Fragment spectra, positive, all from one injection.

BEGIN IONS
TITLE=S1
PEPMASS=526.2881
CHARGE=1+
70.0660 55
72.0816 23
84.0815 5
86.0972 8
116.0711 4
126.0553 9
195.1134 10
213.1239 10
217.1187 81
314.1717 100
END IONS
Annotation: Fragment formulas: 314.1717 C14H24N3O5+, 217.1187 C9H17N2O4+. Best ion formula, uncertain: C24H40N5O8+. Eluted at 565 s.

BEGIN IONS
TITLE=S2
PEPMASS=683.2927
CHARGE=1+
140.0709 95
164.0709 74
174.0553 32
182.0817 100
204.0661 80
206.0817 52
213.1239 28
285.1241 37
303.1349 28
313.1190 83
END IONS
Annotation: No confident formula. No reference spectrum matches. Eluted at 571 s.

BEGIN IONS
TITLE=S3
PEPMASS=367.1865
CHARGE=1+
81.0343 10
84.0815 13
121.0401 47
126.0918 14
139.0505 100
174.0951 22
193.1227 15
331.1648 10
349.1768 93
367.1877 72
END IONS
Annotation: Neutral losses: H2O to 349.1768. Assigned ions: 349.1768 C18H25N2O5+, 193.1227 C12H17O2+, 139.0505 C6H7N2O2+, 121.0401 C6H5N2O+. Best ion formula, uncertain: C18H27N2O6+. Eluted at 577 s.

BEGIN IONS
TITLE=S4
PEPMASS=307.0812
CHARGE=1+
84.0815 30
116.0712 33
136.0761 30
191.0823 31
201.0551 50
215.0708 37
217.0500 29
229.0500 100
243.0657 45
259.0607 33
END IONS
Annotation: Neutral losses: CH2O2 + H2O to 243.0657. By mass alone: 116.0712 C5H10NO2+, 84.0815 C5H10N+. Possible markers: 84.0815 (lysine or pipecolate immonium). No confident formula. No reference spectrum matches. Eluted at 576 s.

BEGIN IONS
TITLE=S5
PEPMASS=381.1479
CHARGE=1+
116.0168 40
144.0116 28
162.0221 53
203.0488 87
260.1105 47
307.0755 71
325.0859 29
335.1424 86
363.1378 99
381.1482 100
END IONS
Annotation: Neutral losses: H2O to 363.1378, CH2O2 to 335.1424, C4H8 to 325.0859. Peaks explained: 363.1378 C18H23N2O4S+, 335.1424 C17H23N2O3S+, 307.0755 C14H15N2O4S+, 162.0221 C5H8NO3S+. Likely formula C18H24N2O5S ([M+H]+, ion C18H25N2O5S+). Eluted at 576 s.

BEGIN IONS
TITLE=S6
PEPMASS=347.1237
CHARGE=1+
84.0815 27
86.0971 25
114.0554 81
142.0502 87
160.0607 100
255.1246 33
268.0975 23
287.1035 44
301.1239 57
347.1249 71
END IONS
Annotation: Neutral losses: C2H4O2 to 287.1035. Main product ions: 160.0607 C6H10NO4+, 142.0502 C6H8NO3+. Best ion formula, uncertain: C17H19N2O6+. Eluted at 572 s.

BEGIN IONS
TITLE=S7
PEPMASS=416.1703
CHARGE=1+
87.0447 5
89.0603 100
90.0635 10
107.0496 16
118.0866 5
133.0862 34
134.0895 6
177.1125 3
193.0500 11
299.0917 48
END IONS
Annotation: Candidate ion formulas, none certain: C22H26NO7+ (score 0.68, explains 85%). Assuming C22H26NO7+: peaks explained: 299.0917 C17H15O5+, 193.0500 C10H9O4+, 133.0862 C6H13O3+, 107.0496 C7H7O+, 89.0603 C4H9O2+, 87.0447 C4H7O2+. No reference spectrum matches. Eluted at 573 s.

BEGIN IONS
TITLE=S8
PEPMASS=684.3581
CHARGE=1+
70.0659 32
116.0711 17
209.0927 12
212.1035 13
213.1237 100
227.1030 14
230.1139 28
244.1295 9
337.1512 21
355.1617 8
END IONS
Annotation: Peaks explained: 230.1139 C9H16N3O4+, 213.1237 C10H17N2O3+, 116.0711 C5H10NO2+, 70.0659 C4H8N+. Likely formula C30H49N7O11 ([M+H]+, ion C30H50N7O11+). Eluted at 563 s.
Candidates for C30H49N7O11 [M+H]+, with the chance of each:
  0.20 CC(=O)NC(C(=O)NC(C(=O)NC(CCC(N)=O)C(=O)NC(C(=O)N1CCCC1C(=O)N1CCCC1C(=O)O)C(C)C)C(C)O)C(C)O (in silico)
  0.80 none of these

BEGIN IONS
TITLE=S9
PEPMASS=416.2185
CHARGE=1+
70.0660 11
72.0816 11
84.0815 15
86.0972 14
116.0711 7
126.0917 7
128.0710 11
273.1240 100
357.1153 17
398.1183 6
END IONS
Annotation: By mass alone: 116.0711 C5H10NO2+, 86.0972 C5H12N+, 84.0815 C5H10N+, 72.0816 C4H10N+, 70.0660 C4H8N+. Possible markers: 84.0815 (lysine or pipecolate immonium). Candidate ion formulas, none certain: C22H30N3O5+ (score 0.18, explains 86%). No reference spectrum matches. Eluted at 564 s.

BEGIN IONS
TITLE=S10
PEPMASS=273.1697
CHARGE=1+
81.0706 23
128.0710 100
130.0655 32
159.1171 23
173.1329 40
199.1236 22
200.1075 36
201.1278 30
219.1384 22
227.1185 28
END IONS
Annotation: Neutral losses: 3 H2O to 219.1384. By mass alone: 130.0655 C9H8N+, 81.0706 C6H9+. Possible markers: 130.0655 (indole methylene). No confident formula. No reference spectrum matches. Eluted at 578 s.

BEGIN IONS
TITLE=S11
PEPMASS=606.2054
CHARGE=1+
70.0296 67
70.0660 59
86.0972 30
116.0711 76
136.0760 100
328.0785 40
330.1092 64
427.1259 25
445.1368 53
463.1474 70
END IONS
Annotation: By mass alone: 116.0711 C5H10NO2+, 86.0972 C5H12N+, 70.0660 C4H8N+, 70.0296 C3H4NO+. Possible markers: 70.0660 (proline immonium). No confident formula. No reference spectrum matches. Eluted at 563 s.

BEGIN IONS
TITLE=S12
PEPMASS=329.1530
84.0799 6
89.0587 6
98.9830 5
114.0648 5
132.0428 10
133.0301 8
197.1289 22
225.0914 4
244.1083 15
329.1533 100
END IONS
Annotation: No confident formula. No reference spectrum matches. Eluted at 566 s.

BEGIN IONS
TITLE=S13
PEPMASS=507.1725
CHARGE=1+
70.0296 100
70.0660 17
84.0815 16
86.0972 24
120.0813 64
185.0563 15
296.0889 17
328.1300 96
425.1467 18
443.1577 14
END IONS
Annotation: Neutral losses: CH2O2 + H2O to 443.1577. Assigned ions: 328.1300 C17H18N3O4+, 70.0296 C3H4NO+. Best ion formula, uncertain: C22H27N4O10+. Eluted at 574 s.

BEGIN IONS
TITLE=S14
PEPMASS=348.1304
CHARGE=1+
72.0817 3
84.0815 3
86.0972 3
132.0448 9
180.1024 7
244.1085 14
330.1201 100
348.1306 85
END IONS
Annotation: Neutral losses: H2O to 330.1201. No confident formula. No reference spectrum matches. Eluted at 567 s.

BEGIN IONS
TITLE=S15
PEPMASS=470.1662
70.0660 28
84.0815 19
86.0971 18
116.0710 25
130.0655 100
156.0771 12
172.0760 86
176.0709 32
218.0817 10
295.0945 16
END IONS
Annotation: Main product ions: 176.0709 C10H10NO2+, 172.0760 C11H10NO+, 130.0655 C9H8N+. [M+H]+ of C21H27NO11; a weak lead is O=C(O)Cc1cn(C2OCC(O)C(O)C2OC2OC(CO)C(O)C(O)C2O)c2ccccc12 or something close to it. Eluted at 568 s.

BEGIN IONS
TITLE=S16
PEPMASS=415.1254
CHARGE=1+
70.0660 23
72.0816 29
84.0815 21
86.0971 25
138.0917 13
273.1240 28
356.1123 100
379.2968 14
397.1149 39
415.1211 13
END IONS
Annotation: Neutral losses: H2O to 397.1149. By mass alone: 86.0971 C5H12N+, 84.0815 C5H10N+, 72.0816 C4H10N+, 70.0660 C4H8N+. Possible markers: 84.0815 (lysine or pipecolate immonium), 70.0660 (proline immonium). No confident formula. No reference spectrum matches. Eluted at 565 s.

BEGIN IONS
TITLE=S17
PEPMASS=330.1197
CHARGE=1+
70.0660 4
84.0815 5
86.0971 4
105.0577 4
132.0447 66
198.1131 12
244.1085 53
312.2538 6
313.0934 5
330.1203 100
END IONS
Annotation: By mass alone: 86.0971 C5H12N+, 84.0815 C5H10N+, 70.0660 C4H8N+. Candidate ion formulas, none certain: C11H22N3NaO5P+ (score 0.09, explains 82%). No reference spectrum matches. Eluted at 567 s.

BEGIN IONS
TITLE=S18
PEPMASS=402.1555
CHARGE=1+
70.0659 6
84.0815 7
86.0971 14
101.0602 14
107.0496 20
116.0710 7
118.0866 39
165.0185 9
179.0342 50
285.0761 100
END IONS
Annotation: Fragment formulas: 285.0761 C16H13O5+, 179.0342 C9H7O4+, 118.0866 C5H12NO2+. Likely formula C21H23NO7 ([M+H]+, ion C21H24NO7+). Eluted at 565 s.

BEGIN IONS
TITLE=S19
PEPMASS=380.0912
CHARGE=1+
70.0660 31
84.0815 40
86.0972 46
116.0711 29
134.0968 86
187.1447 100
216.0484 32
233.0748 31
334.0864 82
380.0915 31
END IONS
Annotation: Neutral losses: CH2O2 to 334.0864. By mass alone: 134.0968 C9H12N+, 116.0711 C5H10NO2+, 86.0972 C5H12N+, 84.0815 C5H10N+, 70.0660 C4H8N+. Possible markers: 86.0972 (leucine or isoleucine immonium), 84.0815 (lysine or pipecolate immonium), 70.0660 (proline immonium). No confident formula. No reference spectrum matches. Eluted at 566 s.

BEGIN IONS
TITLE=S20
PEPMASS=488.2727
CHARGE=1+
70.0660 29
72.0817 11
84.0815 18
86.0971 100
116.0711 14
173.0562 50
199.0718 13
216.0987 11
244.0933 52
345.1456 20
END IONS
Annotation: Main product ions: 244.0933 C9H14N3O5+, 173.0562 C6H9N2O4+, 86.0971 C5H12N+, 70.0660 C4H8N+. Best ion formula, uncertain: C21H38N5O8+. Eluted at 563 s.

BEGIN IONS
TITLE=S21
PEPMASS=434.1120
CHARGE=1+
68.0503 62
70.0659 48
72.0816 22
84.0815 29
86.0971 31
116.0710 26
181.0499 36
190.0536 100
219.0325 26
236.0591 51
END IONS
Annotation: By mass alone: 116.0710 C5H10NO2+, 86.0971 C5H12N+, 84.0815 C5H10N+, 72.0816 C4H10N+, 70.0659 C4H8N+, 68.0503 C4H6N+. Possible markers: 86.0971 (leucine or isoleucine immonium), 84.0815 (lysine or pipecolate immonium), 70.0659 (proline immonium). No confident formula. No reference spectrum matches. Eluted at 563 s.

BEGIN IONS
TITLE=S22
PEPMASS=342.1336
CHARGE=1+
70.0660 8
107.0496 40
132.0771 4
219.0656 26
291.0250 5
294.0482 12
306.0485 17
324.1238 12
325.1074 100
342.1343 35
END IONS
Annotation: Neutral losses: NH3 to 325.1074, H2O to 324.1238. Peaks explained: 325.1074 C19H17O5+, 324.1238 C19H18NO4+, 219.0656 C12H11O4+, 107.0496 C7H7O+, 70.0660 C4H8N+. Likely formula C19H19NO5 ([M+H]+, ion C19H20NO5+). Eluted at 573 s.
Candidates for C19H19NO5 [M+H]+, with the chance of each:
  0.37 O=C1CC(c2ccc(O)cc2)Oc2cc(O)c(C3CCCN3)c(O)c21
  0.06 O=C1c2c(cc(O)c(C3CCCN3)c2O)OCC1c1ccc(O)cc1 (in silico)
  0.57 none of these

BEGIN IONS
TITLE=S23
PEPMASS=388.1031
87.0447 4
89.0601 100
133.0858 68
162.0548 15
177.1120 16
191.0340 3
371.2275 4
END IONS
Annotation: Assigned ions: 162.0548 C9H8NO2+, 89.0601 C4H9O2+. Best ion formula, uncertain: C19H18NO8+. Eluted at 566 s.

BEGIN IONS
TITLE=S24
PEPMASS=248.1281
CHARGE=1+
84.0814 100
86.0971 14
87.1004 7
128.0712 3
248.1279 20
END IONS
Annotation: Main product ions: 86.0971 C5H12N+, 84.0814 C5H10N+. Likely formula C14H17NO3 ([M+H]+, ion C14H18NO3+). Eluted at 566 s.

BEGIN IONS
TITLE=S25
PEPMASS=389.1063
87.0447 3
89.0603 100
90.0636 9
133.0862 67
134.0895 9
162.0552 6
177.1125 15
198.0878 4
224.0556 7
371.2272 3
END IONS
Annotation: Best ion formula, uncertain: C19H18NO8+. The selected precursor is its M+1 isotope peak. Eluted at 568 s.

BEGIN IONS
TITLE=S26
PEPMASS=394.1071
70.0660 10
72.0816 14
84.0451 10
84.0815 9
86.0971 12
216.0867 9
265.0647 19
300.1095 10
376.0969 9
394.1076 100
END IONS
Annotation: Neutral losses: H2O to 376.0969, C5H7NO3 to 265.0647. Peaks explained: 265.0647 C12H13N2O3S+, 86.0971 C5H12N+, 72.0816 C4H10N+. Best ion formula, uncertain: C17H20N3O6S+. Eluted at 568 s.

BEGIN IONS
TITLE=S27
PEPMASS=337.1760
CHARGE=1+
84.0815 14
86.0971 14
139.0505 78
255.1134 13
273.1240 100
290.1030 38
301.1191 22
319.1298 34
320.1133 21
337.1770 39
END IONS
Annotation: Assigned ions: 273.1240 C15H17N2O3+, 255.1134 C15H15N2O2+, 139.0505 C6H7N2O2+, 86.0971 C5H12N+, 84.0815 C5H10N+. Likely formula C17H24N2O5 ([M+H]+, ion C17H25N2O5+). Eluted at 569 s.

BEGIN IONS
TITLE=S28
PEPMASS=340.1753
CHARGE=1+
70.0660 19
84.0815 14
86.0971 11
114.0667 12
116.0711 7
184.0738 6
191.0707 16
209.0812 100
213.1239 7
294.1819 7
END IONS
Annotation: Fragment formulas: 209.0812 C11H13O4+, 191.0707 C11H11O3+, 116.0711 C5H10NO2+, 86.0971 C5H12N+, 84.0815 C5H10N+, 70.0660 C4H8N+. Likely formula C17H25NO6 ([M+H]+, ion C17H26NO6+). Eluted at 573 s.

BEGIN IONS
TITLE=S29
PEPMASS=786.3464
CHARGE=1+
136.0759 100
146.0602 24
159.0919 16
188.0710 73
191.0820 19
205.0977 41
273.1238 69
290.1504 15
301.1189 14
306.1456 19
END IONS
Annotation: By mass alone: 159.0919 C10H11N2+. Possible markers: 159.0919 (tryptophan immonium). No confident formula. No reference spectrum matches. Eluted at 569 s.

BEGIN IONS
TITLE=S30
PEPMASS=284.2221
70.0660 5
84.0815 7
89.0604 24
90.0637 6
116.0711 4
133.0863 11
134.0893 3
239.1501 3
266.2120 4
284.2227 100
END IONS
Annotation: Neutral losses: H2O to 266.2120. Fragments: 116.0711 C5H10NO2+, 84.0815 C5H10N+, 70.0660 C4H8N+. Best ion formula, uncertain: C16H30NO3+. Eluted at 569 s.

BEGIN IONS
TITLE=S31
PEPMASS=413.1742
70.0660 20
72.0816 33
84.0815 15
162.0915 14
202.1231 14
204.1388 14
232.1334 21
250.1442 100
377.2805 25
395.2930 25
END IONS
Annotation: By mass alone: 84.0815 C5H10N+, 72.0816 C4H10N+, 70.0660 C4H8N+. Possible markers: 70.0660 (proline immonium). Candidate ion formulas, none certain: C22H26ClN4O2+ (score 0.39, explains 77%). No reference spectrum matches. Eluted at 568 s.

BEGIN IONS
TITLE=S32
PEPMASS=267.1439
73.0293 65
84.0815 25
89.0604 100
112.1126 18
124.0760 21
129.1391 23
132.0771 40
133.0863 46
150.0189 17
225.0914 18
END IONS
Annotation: By mass alone: 129.1391 C7H17N2+, 112.1126 C7H14N+, 89.0604 C4H9O2+, 84.0815 C5H10N+, 73.0293 C3H5O2+. Possible markers: 89.0604 (polyethylene glycol unit), 84.0815 (lysine or pipecolate immonium). No confident formula. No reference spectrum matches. Eluted at 568 s.

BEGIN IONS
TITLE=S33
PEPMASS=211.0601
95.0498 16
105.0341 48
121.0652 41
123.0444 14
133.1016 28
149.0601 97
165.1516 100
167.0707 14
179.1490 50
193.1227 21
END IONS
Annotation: Neutral losses: CO2 to 167.0707. Main product ions: 149.0601 C9H9O2+, 121.0652 C8H9O+, 105.0341 C7H5O+, 95.0498 C6H7O+. Likely formula C10H10O5 ([M+H]+, ion C10H11O5+). Eluted at 574 s.

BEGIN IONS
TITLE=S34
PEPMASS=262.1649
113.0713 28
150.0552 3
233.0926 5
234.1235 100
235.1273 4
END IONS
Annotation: Best ion formula, uncertain: C12H24NO5+. This scan alone may not settle the call. Much of the strong signal is not assigned to this ion. Eluted at 575 s.

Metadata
Organism or sample type: Mus musculus
Acquired on: Q-Exactive
Study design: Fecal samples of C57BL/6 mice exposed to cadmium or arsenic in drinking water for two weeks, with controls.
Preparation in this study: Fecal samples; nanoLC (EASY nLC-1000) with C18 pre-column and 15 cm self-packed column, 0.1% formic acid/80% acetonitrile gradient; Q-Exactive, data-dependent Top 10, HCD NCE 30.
Time: 2 weeks exposure
Strain: C57BL/6
Medium: drinking water
Method: nanoLC Q-Exactive positive DDA
Material: feces
Dataset: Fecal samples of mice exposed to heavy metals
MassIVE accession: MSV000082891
